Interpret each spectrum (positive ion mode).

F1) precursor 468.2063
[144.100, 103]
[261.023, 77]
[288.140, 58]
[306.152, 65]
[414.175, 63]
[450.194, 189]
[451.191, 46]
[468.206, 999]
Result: Mass differences fit H2O to 450.194, 3 H2O to 414.175, C6H10O5 to 306.152, C12H20O10 to 144.100. No formula scored well. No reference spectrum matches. Retention 4.1 min.

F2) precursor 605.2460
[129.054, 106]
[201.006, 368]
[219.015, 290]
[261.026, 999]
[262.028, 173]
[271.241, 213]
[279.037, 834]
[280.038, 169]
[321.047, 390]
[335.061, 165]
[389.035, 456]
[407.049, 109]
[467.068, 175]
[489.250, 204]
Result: No formula scored well. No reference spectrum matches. Retention 3.9 min.

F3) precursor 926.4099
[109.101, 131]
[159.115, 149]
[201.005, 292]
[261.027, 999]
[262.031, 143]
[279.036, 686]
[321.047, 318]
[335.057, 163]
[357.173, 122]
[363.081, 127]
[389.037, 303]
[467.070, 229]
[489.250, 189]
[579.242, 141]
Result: Small ions: 109.101 C8H13+. No formula scored well. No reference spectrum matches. Retention 4.3 min.

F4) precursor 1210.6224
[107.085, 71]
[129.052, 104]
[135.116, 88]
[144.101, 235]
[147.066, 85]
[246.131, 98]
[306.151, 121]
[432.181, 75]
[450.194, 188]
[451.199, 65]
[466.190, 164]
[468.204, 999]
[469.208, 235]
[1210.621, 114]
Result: Best ion formula, uncertain: C57H96NO26+. Confidence 0.54. Retention 3.7 min.
Peak assignments: m/z 1210.621 precursor; m/z 432.181 C26H26NO5+; m/z 147.066 C6H11O4+; m/z 144.101 C7H14NO2+; m/z 135.116 C10H15+; m/z 107.085 C8H11+

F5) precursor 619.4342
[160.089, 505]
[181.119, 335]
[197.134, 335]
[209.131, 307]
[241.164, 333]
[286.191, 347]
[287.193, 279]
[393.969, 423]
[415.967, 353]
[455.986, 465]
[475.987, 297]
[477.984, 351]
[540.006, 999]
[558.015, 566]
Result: The ion is C40H59O5+. A better scan would help confirm this. Some main peaks are unassigned, so the spectrum may be mixed. Retention 7.3 min.

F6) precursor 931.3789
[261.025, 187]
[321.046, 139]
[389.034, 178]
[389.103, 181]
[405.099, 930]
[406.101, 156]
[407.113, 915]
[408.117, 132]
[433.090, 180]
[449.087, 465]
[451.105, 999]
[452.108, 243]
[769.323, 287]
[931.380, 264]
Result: Best ion formula, uncertain: C41H64NaO22+. Confidence 0.69. Retention 3.6 min.
Peak assignments: m/z 931.380 precursor; m/z 769.323 C35H54NaO17+; m/z 321.046 C11H13O11+; m/z 261.025 C9H9O9+

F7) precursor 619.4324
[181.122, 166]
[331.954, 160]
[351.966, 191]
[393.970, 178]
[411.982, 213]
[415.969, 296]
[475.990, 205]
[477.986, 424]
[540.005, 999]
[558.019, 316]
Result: The ion is C40H59O5+. A better scan would help confirm this. Some main peaks are unassigned, so the spectrum may be mixed. Retention 7.4 min.

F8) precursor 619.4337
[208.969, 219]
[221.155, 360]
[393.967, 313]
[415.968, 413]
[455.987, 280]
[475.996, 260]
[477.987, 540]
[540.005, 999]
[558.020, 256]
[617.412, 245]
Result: The ion is C40H59O5+. A better scan would help confirm this. Some main peaks are unassigned, so the spectrum may be mixed. Retention 7.1 min.

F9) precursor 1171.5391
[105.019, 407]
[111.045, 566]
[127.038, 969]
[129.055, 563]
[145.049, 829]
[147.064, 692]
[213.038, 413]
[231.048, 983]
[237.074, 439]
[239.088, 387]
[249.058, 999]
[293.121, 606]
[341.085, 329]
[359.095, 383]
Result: The ion is C53H87O28+. Class: Prenol lipids. Confidence 0.91. Retention 3.9 min.
Peak assignments: m/z 359.095 C15H19O10+; m/z 341.085 C15H17O9+; m/z 293.121 C12H21O8+; m/z 237.074 C12H13O5+; m/z 213.038 C9H9O6+; m/z 147.064 C6H11O4+; m/z 145.049 C6H9O4+; m/z 129.055 C6H9O3+; m/z 127.038 C6H7O3+; m/z 111.045 C6H7O2+; m/z 105.019 C3H5O4+

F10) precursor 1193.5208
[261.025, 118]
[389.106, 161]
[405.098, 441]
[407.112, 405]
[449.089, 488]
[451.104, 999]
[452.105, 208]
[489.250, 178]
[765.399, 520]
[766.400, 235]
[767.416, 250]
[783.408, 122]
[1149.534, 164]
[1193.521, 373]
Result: Ion C53H86NaO28+, likely [M+Na]+ of C53H86O28; structure open. This ion alone may not settle the call. Confidence 0.77. Retention 3.9 min.
Peak assignments: m/z 1193.521 precursor; m/z 1149.534 C52H86NaO26+ (loss of CO2); m/z 783.408 C38H64NaO15+; m/z 261.025 C9H9O9+

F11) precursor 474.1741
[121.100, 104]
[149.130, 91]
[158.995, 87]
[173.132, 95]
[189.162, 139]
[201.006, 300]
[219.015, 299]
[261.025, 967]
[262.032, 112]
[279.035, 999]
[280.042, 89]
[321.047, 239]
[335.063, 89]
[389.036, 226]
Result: Tentative formulas, best first: C22H29NNaO9+ 0.09. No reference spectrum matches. Retention 3.6 min.

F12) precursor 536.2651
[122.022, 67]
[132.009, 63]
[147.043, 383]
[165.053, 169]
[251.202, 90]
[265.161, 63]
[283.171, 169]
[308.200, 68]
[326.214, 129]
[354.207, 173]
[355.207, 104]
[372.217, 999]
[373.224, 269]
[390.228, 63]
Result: Tentative formulas, best first: C26H43NNaO7S+ 0.14. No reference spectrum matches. Retention 4.6 min.

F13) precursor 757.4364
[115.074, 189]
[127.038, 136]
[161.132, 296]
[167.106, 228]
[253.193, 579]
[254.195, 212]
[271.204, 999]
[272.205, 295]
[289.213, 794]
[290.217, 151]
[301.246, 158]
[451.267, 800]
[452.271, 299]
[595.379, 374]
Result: No formula scored well. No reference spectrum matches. Retention 3.1 min.

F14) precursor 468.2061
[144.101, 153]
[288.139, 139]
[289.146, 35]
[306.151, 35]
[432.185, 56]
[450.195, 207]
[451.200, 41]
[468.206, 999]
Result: Best ion formula, uncertain: C19H34NO12+. Confidence 0.62. Retention 4.1 min.
Peak assignments: m/z 468.206 precursor; m/z 450.195 C19H32NO11+ (loss of H2O); m/z 432.185 C19H30NO10+ (loss of 2 H2O); m/z 144.101 C7H14NO2+

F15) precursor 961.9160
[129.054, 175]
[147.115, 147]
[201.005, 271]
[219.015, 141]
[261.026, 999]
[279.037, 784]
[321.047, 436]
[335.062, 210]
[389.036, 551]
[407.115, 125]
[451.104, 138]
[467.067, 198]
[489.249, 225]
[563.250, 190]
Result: No formula scored well. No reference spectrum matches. Retention 4.5 min.

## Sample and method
Species: Capsicum annuum
Acquired on: maXis
Run details: material: fruit; method: maXis QTOF, C18, positive mode
Dataset: 3D Nightshade MaXis
